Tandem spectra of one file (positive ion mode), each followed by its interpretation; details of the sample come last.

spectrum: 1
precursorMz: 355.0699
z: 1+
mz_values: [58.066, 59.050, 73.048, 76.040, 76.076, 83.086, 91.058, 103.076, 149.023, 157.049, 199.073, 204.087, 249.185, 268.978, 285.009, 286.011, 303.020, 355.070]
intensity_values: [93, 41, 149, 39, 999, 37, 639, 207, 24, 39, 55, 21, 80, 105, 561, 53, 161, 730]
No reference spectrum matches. No confident formula. By mass alone: 103.076 C5H11O2+, 76.076 C3H10NO+, 58.066 C3H8N+. It comes off at 338 s.

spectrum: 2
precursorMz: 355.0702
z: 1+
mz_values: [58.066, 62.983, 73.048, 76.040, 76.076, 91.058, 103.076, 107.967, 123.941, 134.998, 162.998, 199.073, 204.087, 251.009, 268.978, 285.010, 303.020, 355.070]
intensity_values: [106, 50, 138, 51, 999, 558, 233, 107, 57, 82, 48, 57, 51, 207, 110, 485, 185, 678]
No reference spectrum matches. No confident formula. By mass alone: 103.076 C5H11O2+, 76.076 C3H10NO+, 76.040 C2H6NO2+, 58.066 C3H8N+. It comes off at 274 s.

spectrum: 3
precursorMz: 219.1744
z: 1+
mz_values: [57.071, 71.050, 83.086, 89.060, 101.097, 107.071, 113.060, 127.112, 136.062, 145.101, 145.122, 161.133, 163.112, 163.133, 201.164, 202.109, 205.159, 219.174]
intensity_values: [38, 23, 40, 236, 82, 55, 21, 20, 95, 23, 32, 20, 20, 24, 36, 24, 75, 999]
Assigned ions: 205.159 C14H21O+, 201.164 C15H21+, 101.097 C6H13O+, 83.086 C6H11+, 71.050 C4H7O+, 57.071 C4H9+. Composition C15H23O+; not identified further. It comes off at 341 s.

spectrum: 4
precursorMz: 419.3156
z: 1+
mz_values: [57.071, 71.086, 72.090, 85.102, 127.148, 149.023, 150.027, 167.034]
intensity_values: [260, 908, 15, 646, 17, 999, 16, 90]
Main product ions: 167.034 C8H7O4+, 149.023 C8H5O3+, 85.102 C6H13+, 71.086 C5H11+, 57.071 C4H9+. Ion C26H43O4+, likely [M+H]+ of C26H42O4; structure open. Likely class: Benzene and substituted derivatives. (p = 0.99). It comes off at 335 s.
Possible structures for C26H42O4 [M+H]+ (probability): 30% Diisononyl phthalate, CC(C)CCCCCCOC(=O)c1ccccc1C(=O)OCCCCCCC(C)C; 5% Bis(3,5,5-trimethylhexyl) phthalate, CC(CCOC(=O)c1ccccc1C(=O)OCCC(C)CC(C)(C)C)CC(C)(C)C; 3% bis(2,4-dimethylheptyl) benzene-1,2-dicarboxylate, CCCC(C)CC(C)COC(=O)c1ccccc1C(=O)OCC(C)CC(C)CCC; 62% something else

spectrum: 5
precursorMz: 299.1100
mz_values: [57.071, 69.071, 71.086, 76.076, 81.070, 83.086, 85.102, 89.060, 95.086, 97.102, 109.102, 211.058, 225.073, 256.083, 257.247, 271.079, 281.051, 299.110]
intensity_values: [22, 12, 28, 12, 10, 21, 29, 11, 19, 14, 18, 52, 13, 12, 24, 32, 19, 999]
Main product ions: 271.079 C10H16NaO7+, 211.058 C8H12NaO5+, 85.102 C6H13+, 83.086 C6H11+, 71.086 C5H11+, 57.071 C4H9+. [M+Na]+ of C12H20O7; a weak lead is Triethyl citrate, CCOC(=O)CC(O)(CC(=O)OCC)C(=O)OCC or something close to it. (p = 0.63). It comes off at 381 s.
Possible structures for C12H20O7 [M+Na]+ (probability): 43% Triethyl citrate, CCOC(=O)CC(O)(CC(=O)OCC)C(=O)OCC; 57% something else

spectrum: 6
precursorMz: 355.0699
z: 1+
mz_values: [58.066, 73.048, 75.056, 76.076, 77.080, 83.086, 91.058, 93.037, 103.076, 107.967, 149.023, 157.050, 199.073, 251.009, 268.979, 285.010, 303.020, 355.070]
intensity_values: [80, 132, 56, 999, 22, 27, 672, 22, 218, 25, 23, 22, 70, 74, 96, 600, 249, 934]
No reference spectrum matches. No confident formula. By mass alone: 103.076 C5H11O2+, 76.076 C3H10NO+, 75.056 C2H7N2O+, 58.066 C3H8N+. It comes off at 322 s.

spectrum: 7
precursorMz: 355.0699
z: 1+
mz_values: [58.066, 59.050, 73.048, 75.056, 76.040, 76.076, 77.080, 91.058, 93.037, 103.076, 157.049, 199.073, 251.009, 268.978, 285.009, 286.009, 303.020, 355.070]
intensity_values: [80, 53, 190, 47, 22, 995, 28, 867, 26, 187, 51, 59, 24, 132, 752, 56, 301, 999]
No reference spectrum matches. No confident formula. By mass alone: 103.076 C5H11O2+, 76.076 C3H10NO+, 59.050 C3H7O+, 58.066 C3H8N+. It comes off at 370 s.

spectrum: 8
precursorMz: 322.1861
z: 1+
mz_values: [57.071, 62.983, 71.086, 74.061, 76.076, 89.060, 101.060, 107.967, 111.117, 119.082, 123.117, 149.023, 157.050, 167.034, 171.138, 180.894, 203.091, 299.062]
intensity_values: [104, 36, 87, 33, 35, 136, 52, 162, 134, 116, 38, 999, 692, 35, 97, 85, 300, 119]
Fragment formulas: 157.050 C7H9O4+, 149.023 C8H5O3+. Ion C14H28NO7+, likely [M+NH4]+ of C14H24O7; structure open. (p = 0.87). It comes off at 304 s.
Possible structures for C14H24O7 [M+NH4]+ (probability): 13% CCCCOC(=O)CC(O)(CC(=O)OCC)C(=O)OCC; 7% triethyl 2-ethoxypropane-1,2,3-tricarboxylate, CCOC(=O)CC(CC(=O)OCC)(OCC)C(=O)OCC; 5% diethyl 2-(diethoxymethyl)-3-formylbutanedioate, CCOC(=O)C(C=O)C(C(=O)OCC)C(OCC)OCC; 75% something else

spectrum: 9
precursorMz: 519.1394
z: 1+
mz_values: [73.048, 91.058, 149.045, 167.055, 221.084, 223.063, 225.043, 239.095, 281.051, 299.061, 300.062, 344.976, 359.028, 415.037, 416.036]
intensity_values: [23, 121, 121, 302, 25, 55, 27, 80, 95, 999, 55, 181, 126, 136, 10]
Likely siloxane background ion. (p = 0.95). It comes off at 309 s.

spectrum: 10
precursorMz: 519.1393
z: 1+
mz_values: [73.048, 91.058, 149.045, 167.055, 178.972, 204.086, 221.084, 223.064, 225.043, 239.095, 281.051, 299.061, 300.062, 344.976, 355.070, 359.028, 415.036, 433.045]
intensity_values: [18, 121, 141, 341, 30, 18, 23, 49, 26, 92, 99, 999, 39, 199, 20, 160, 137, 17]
Likely siloxane background ion. (p = 0.95). It comes off at 277 s.

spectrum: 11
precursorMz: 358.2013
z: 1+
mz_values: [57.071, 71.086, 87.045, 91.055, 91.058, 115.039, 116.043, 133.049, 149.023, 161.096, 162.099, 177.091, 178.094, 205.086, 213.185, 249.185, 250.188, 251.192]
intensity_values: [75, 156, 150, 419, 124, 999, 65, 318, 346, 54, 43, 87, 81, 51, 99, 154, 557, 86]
Assigned ions: 115.039 C5H7O3+, 91.055 C7H7+. Ion C21H28NO4+, likely [M+NH4]+ of C21H24O4; structure open. (p = 0.86). It comes off at 358 s.

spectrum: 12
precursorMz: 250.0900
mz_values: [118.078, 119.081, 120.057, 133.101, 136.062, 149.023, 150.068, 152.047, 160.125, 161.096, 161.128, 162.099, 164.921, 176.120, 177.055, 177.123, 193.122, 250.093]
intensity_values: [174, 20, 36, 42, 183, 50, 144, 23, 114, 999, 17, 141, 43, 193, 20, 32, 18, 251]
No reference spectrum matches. Ranked ion formulas (unconfirmed): C13H16NO2S+ (57% of fragment height). If right, neutral C13H15NO2S, [M+H]+. If C13H16NO2S+: fragments: 161.096 C11H13O+, 133.101 C10H13+. It comes off at 274 s.

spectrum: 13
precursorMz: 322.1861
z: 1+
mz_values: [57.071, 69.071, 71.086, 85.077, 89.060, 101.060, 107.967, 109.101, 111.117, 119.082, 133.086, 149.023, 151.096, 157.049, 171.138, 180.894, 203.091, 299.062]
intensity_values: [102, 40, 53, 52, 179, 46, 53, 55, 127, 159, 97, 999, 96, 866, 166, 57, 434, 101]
Fragment formulas: 203.091 C9H15O5+, 171.138 C10H19O2+, 157.049 C7H9O4+, 149.023 C8H5O3+, 111.117 C8H15+, 89.060 C4H9O2+. Ion C14H28NO7+, likely [M+NH4]+ of C14H24O7; structure open. (p = 0.87). It comes off at 319 s.
Possible structures for C14H24O7 [M+NH4]+ (probability): 13% CCCCOC(=O)CC(O)(CC(=O)OCC)C(=O)OCC; 7% triethyl 2-ethoxypropane-1,2,3-tricarboxylate, CCOC(=O)CC(CC(=O)OCC)(OCC)C(=O)OCC; 5% diethyl 2-(diethoxymethyl)-3-formylbutanedioate, CCOC(=O)C(C=O)C(C(=O)OCC)C(OCC)OCC; 75% something else

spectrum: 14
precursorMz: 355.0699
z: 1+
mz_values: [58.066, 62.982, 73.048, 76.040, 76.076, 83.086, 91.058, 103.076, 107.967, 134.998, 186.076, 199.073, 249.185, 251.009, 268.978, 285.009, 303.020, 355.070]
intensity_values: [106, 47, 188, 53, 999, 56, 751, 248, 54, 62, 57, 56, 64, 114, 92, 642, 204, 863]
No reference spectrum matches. No confident formula. By mass alone: 103.076 C5H11O2+, 83.086 C6H11+, 76.076 C3H10NO+, 76.040 C2H6NO2+, 58.066 C3H8N+. It comes off at 291 s.

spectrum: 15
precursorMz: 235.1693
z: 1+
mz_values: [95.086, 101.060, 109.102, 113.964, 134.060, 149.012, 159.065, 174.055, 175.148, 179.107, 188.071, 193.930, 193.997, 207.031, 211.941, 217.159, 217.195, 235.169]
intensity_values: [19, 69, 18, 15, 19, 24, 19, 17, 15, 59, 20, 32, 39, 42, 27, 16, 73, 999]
Assigned ions: 179.107 C11H15O2+, 101.060 C5H9O2+. Composition C15H23O2+; not identified further. It comes off at 352 s.

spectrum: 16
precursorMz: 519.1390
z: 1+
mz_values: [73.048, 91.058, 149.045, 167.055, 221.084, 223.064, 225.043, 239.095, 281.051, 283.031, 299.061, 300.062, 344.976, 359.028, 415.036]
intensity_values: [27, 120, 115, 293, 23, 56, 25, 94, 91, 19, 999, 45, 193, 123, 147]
Likely siloxane background ion. (p = 0.95). It comes off at 372 s.

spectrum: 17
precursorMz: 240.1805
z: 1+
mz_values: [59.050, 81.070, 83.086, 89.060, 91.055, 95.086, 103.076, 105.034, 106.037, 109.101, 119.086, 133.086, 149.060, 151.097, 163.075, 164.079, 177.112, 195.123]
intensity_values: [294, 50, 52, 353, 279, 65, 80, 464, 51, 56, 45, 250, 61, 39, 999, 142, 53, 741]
Best ion formula, uncertain: C10H26NO5+. This spectrum alone may not be enough to confirm it. It comes off at 376 s.

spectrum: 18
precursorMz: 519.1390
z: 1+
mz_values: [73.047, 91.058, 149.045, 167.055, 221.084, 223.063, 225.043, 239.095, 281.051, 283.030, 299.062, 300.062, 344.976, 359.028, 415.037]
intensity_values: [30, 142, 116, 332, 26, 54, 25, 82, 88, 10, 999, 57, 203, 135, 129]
Likely siloxane background ion. (p = 0.95). It comes off at 356 s.

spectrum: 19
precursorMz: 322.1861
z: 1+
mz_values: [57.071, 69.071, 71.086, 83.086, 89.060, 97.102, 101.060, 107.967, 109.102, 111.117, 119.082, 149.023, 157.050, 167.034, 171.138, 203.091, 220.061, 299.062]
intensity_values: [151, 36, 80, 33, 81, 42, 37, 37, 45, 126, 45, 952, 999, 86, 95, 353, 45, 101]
Peaks explained: 203.091 C9H15O5+, 157.050 C7H9O4+, 149.023 C8H5O3+, 57.071 C4H9+. Ion C14H28NO7+, likely [M+NH4]+ of C14H24O7; structure open. (p = 0.89). It comes off at 336 s.
Possible structures for C14H24O7 [M+NH4]+ (probability): 14% CCCCOC(=O)CC(O)(CC(=O)OCC)C(=O)OCC; 7% triethyl 2-ethoxypropane-1,2,3-tricarboxylate, CCOC(=O)CC(CC(=O)OCC)(OCC)C(=O)OCC; 5% diethyl 2-(diethoxymethyl)-3-formylbutanedioate, CCOC(=O)C(C=O)C(C(=O)OCC)C(OCC)OCC; 74% something else

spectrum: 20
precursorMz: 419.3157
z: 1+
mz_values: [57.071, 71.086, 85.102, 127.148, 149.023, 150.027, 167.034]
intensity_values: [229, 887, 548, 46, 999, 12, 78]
Fragments: 167.034 C8H7O4+, 149.023 C8H5O3+, 127.148 C9H19+, 85.102 C6H13+, 71.086 C5H11+, 57.071 C4H9+. Ion C26H43O4+, likely [M+H]+ of C26H42O4; structure open. (p = 0.99). It comes off at 368 s.
Possible structures for C26H42O4 [M+H]+ (probability): 30% Diisononyl phthalate, CC(C)CCCCCCOC(=O)c1ccccc1C(=O)OCCCCCCC(C)C; 5% Bis(3,5,5-trimethylhexyl) phthalate, CC(CCOC(=O)c1ccccc1C(=O)OCCC(C)CC(C)(C)C)CC(C)(C)C; 3% bis(2,4-dimethylheptyl) benzene-1,2-dicarboxylate, CCCC(C)CC(C)COC(=O)c1ccccc1C(=O)OCC(C)CC(C)CCC; 62% something else

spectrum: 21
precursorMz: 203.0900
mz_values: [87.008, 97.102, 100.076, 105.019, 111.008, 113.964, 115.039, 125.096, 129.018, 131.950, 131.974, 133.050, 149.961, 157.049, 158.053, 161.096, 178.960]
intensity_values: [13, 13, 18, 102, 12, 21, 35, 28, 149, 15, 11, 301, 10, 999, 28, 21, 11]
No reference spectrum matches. No confident formula. Precursor loses C2H6O to 157.049. By mass alone: 105.019 C3H5O4+. It comes off at 369 s.

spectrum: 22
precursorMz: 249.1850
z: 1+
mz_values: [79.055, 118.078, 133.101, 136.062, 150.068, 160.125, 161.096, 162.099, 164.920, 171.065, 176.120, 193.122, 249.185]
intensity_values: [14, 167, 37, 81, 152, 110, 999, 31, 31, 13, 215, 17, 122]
Ion C16H25O2+, likely [M+H]+ of C16H24O2; structure open. (p = 0.76). It comes off at 270 s.

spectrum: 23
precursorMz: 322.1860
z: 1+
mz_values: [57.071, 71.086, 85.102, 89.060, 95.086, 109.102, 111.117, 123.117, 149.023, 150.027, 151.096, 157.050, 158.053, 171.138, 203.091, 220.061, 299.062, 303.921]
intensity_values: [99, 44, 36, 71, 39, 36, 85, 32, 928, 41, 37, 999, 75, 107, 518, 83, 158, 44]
Fragment formulas: 157.050 C7H9O4+, 149.023 C8H5O3+. Ion C14H28NO7+, likely [M+NH4]+ of C14H24O7; structure open. (p = 0.89). It comes off at 369 s.
Possible structures for C14H24O7 [M+NH4]+ (probability): 14% CCCCOC(=O)CC(O)(CC(=O)OCC)C(=O)OCC; 7% triethyl 2-ethoxypropane-1,2,3-tricarboxylate, CCOC(=O)CC(CC(=O)OCC)(OCC)C(=O)OCC; 5% diethyl 2-(diethoxymethyl)-3-formylbutanedioate, CCOC(=O)C(C=O)C(C(=O)OCC)C(OCC)OCC; 74% something else

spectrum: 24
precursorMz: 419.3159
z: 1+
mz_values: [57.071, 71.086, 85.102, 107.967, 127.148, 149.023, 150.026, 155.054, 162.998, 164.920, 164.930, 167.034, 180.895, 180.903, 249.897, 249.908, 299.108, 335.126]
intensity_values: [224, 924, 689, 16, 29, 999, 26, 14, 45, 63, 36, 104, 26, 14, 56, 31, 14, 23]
Main product ions: 167.034 C8H7O4+, 149.023 C8H5O3+, 85.102 C6H13+, 71.086 C5H11+, 57.071 C4H9+. Ion C26H43O4+, likely [M+H]+ of C26H42O4; structure open. (p = 0.97). It comes off at 266 s.
Possible structures for C26H42O4 [M+H]+ (probability): 30% Diisononyl phthalate, CC(C)CCCCCCOC(=O)c1ccccc1C(=O)OCCCCCCC(C)C; 5% Bis(3,5,5-trimethylhexyl) phthalate, CC(CCOC(=O)c1ccccc1C(=O)OCCC(C)CC(C)(C)C)CC(C)(C)C; 3% bis(2,4-dimethylheptyl) benzene-1,2-dicarboxylate, CCCC(C)CC(C)COC(=O)c1ccccc1C(=O)OCC(C)CC(C)CCC; 62% something else

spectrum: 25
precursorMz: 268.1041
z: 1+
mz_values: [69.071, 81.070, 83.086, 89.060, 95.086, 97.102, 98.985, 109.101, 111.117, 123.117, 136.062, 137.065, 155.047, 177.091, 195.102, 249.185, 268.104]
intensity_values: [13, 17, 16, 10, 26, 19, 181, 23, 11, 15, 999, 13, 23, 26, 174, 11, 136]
[M+H]+ of C10H13N5O4; a weak lead is Adenosine, Nc1ncnc2c1ncn2C1OC(CO)C(O)C1O or something close to it. (p = 0.70). It comes off at 313 s.
Possible structures for C10H13N5O4 [M+H]+ (probability): 30% Adenosine, Nc1ncnc2c1ncn2C1OC(CO)C(O)C1O; 70% something else

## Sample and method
Organism or sample type: Aspergillus nidulans
MS platform: Q Exactive
Preparation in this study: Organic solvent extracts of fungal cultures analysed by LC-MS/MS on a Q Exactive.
Strain: FGSC A4
Genotype: wild type
Extract: organic solvent extract
Title: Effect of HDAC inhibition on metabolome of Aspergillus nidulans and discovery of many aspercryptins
